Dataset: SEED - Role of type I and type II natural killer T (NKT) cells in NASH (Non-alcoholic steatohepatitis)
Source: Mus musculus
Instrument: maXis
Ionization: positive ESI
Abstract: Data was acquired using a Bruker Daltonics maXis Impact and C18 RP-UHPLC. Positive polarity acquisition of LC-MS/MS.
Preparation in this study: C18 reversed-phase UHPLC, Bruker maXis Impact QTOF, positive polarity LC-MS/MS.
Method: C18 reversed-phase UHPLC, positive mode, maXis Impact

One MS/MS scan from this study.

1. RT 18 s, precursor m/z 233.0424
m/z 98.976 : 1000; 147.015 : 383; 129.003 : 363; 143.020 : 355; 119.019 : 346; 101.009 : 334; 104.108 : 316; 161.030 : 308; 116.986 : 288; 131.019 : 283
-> Formula: undetermined. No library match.
